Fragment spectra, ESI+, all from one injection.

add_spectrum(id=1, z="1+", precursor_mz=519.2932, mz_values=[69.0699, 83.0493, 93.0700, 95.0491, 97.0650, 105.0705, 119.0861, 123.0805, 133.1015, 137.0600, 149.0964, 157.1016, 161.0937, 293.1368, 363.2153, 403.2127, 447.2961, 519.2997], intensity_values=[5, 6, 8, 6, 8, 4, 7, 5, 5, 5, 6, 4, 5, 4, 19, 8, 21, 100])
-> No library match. Tentative formulas, best first: C27H44NaO8+, score 0.12. Fragments with one fitting formula: 157.1016 C12H13+, 149.0964 C10H13O+, 133.1015 C10H13+, 119.0861 C9H11+, 105.0705 C8H9+, 97.0650 C6H9O+, 93.0700 C7H9+, 83.0493 C5H7O+, 69.0699 C5H9+. RT 277 s.

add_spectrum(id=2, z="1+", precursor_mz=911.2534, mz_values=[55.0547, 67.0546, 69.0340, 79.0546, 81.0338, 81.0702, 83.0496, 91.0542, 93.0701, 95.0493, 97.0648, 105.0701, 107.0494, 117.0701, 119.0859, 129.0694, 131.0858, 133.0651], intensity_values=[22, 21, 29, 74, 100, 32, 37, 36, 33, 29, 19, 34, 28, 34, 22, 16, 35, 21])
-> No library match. Formula: undetermined. Fragments with one fitting formula: 131.0858 C10H11+, 129.0694 C10H9+, 119.0859 C9H11+, 117.0701 C9H9+, 107.0494 C7H7O+, 105.0701 C8H9+, 97.0648 C6H9O+, 95.0493 C6H7O+, 93.0701 C7H9+, 91.0542 C7H7+, 83.0496 C5H7O+, 81.0702 C6H9+, 81.0338 C5H5O+, 79.0546 C6H7+, 69.0340 C4H5O+, 67.0546 C5H7+, 55.0547 C4H7+. RT 275 s.

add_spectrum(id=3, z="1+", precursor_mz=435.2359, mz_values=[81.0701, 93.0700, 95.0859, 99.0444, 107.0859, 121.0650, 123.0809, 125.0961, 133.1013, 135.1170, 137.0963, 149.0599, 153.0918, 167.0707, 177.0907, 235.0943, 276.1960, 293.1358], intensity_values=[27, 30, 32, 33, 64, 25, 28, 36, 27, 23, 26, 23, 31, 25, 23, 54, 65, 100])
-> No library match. Formula: undetermined. Fragments with one fitting formula: 153.0918 C9H13O2+, 137.0963 C9H13O+, 135.1170 C10H15+, 133.1013 C10H13+, 123.0809 C8H11O+, 121.0650 C8H9O+, 107.0859 C8H11+, 99.0444 C5H7O2+, 95.0859 C7H11+, 93.0700 C7H9+, 81.0701 C6H9+. RT 274 s.

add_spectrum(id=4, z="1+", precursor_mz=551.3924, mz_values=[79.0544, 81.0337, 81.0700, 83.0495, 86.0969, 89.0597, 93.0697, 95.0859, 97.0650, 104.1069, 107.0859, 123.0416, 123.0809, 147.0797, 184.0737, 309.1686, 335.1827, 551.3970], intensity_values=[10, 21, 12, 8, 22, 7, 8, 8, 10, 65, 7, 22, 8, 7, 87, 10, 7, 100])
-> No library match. Formula: undetermined. Fragments with one fitting formula: 123.0809 C8H11O+, 107.0859 C8H11+, 104.1069 C5H14NO+, 97.0650 C6H9O+, 95.0859 C7H11+, 93.0697 C7H9+, 89.0597 C4H9O2+, 86.0969 C5H12N+, 83.0495 C5H7O+, 81.0700 C6H9+, 81.0337 C5H5O+, 79.0544 C6H7+. RT 275 s.

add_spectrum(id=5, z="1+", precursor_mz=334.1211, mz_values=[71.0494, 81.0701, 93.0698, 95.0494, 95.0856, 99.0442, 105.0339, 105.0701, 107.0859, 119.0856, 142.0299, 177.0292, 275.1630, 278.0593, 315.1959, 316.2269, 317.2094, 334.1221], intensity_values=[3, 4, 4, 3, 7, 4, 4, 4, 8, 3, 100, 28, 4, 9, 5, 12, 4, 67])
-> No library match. Formula: undetermined. Fragments with one fitting formula: 107.0859 C8H11+, 95.0856 C7H11+. RT 276 s.

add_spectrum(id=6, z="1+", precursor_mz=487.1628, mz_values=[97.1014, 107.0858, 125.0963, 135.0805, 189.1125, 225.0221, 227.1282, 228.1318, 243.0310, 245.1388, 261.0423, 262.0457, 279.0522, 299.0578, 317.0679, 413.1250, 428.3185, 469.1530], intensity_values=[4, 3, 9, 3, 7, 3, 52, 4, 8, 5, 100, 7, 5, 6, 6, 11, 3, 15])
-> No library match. Formula: undetermined. Neutral losses: H2O to 469.1530. Fragments with one fitting formula: 125.0963 C8H13O+. RT 277 s.

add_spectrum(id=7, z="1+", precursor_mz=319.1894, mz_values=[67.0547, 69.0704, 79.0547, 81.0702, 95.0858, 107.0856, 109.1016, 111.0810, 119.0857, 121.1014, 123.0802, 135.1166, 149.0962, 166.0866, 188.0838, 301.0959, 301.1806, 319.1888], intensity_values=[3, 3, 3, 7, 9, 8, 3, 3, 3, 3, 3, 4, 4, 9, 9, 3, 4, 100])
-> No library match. Formula: undetermined. Fragments with one fitting formula: 135.1166 C10H15+, 121.1014 C9H13+, 119.0857 C9H11+, 111.0810 C7H11O+, 109.1016 C8H13+, 107.0856 C8H11+, 95.0858 C7H11+, 81.0702 C6H9+, 79.0547 C6H7+, 69.0704 C5H9+, 67.0547 C5H7+. RT 276 s.

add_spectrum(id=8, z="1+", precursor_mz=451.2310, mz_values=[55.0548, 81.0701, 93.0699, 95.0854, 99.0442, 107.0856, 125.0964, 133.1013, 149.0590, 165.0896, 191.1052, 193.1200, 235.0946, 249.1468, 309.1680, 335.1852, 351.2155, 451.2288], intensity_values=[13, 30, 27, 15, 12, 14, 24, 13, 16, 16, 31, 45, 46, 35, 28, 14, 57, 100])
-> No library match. Formula: undetermined. Fragments with one fitting formula: 133.1013 C10H13+, 125.0964 C8H13O+, 107.0856 C8H11+, 99.0442 C5H7O2+, 95.0854 C7H11+, 93.0699 C7H9+, 81.0701 C6H9+, 55.0548 C4H7+. RT 278 s.

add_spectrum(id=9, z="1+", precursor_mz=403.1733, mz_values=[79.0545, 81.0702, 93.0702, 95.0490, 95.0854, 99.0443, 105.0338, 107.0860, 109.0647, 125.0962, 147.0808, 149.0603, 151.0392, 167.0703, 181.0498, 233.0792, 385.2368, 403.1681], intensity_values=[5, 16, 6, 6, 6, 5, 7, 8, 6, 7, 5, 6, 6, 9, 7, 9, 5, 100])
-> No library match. Tentative formulas, best first: C15H32O10P+, score 0.10. Fragments with one fitting formula: 125.0962 C8H13O+, 107.0860 C8H11+, 99.0443 C5H7O2+, 95.0854 C7H11+, 93.0702 C7H9+, 81.0702 C6H9+, 79.0545 C6H7+. RT 272 s.

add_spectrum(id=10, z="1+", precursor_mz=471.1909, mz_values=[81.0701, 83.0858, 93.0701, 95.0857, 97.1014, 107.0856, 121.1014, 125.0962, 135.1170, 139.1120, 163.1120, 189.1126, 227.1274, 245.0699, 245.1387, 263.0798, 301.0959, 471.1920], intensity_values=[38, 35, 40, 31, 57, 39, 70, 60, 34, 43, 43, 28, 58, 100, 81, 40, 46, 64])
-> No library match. Tentative formulas, best first: C28H27N2O5+, score 0.38. Fragments with one fitting formula: 163.1120 C11H15O+, 139.1120 C9H15O+, 135.1170 C10H15+, 125.0962 C8H13O+, 121.1014 C9H13+, 107.0856 C8H11+, 97.1014 C7H13+, 95.0857 C7H11+, 93.0701 C7H9+, 83.0858 C6H11+, 81.0701 C6H9+. RT 274 s.

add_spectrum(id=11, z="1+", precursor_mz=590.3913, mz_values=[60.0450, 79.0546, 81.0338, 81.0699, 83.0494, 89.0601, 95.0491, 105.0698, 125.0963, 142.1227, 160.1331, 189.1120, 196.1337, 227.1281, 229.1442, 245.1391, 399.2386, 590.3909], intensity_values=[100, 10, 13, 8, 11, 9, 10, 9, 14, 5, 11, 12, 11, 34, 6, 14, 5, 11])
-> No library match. Tentative formulas, best first: C30H56NO10+, score 0.41. Fragments with one fitting formula: 125.0963 C8H13O+, 105.0698 C8H9+, 89.0601 C4H9O2+, 83.0494 C5H7O+, 81.0699 C6H9+, 81.0338 C5H5O+, 79.0546 C6H7+, 60.0450 C2H6NO+. RT 275 s.

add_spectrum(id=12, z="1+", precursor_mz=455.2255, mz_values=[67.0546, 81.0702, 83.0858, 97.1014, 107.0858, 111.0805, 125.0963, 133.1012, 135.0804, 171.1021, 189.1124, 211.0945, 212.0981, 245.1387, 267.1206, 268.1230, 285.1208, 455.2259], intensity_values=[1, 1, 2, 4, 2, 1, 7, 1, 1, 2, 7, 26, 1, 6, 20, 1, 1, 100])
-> Tentative composition C21H36NaO9+. RT 273 s.
Assigned peaks: 455.2259: C21H36NaO9+ (precursor) | 267.1206: C12H20NaO5+ loss of C9H16O4 | 245.1387: C12H21O5+ | 211.0945: C9H16NaO4+ | 189.1124: C9H17O4+ | 171.1021: C9H15O3+ | 125.0963: C8H13O+ | 107.0858: C8H11+ | 97.1014: C7H13+ | 83.0858: C6H11+

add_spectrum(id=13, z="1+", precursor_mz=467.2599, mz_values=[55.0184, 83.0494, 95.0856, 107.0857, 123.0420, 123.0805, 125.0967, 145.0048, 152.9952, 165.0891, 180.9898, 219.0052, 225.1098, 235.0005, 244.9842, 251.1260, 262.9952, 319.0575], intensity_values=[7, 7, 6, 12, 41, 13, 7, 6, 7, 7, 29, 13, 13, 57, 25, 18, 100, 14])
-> Tentative composition C20H39N2O10+. Another ion of the same compound would help confirm this. Much of the strong signal is not assigned to this ion. RT 275 s.

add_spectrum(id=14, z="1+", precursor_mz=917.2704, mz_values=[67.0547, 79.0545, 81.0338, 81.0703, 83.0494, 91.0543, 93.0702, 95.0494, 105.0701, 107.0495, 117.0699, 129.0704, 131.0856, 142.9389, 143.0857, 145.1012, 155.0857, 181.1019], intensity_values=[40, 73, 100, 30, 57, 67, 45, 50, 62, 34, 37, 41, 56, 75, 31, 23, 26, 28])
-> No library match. Formula: undetermined. Fragments with one fitting formula: 155.0857 C12H11+, 145.1012 C11H13+, 143.0857 C11H11+, 131.0856 C10H11+, 129.0704 C10H9+, 117.0699 C9H9+, 107.0495 C7H7O+, 105.0701 C8H9+, 95.0494 C6H7O+, 93.0702 C7H9+, 91.0543 C7H7+, 83.0494 C5H7O+, 81.0703 C6H9+, 81.0338 C5H5O+, 79.0545 C6H7+, 67.0547 C5H7+. RT 273 s.

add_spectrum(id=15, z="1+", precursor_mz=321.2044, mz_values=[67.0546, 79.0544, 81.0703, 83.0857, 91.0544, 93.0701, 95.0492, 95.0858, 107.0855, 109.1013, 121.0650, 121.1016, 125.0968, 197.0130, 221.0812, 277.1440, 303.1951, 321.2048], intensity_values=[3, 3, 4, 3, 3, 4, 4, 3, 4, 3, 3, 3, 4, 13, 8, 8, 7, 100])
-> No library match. Formula: undetermined. Neutral losses: H2O to 303.1951. Fragments with one fitting formula: 125.0968 C8H13O+, 121.1016 C9H13+, 121.0650 C8H9O+, 109.1013 C8H13+, 107.0855 C8H11+, 95.0858 C7H11+, 95.0492 C6H7O+, 93.0701 C7H9+, 91.0544 C7H7+, 83.0857 C6H11+, 81.0703 C6H9+, 79.0544 C6H7+, 67.0546 C5H7+. RT 272 s.

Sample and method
Sample origin: Homo sapiens
Mass spectrometer: Q Exactive
Preparation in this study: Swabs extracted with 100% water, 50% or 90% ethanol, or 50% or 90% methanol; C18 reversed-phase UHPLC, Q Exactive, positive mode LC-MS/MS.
Material: feces
Swab type: S2
Method: C18 RP-UHPLC Q Exactive positive
Extract: 90% ethanol
Title: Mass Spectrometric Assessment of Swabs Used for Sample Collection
Tags: Swab, metabolomics, GNPS, feces
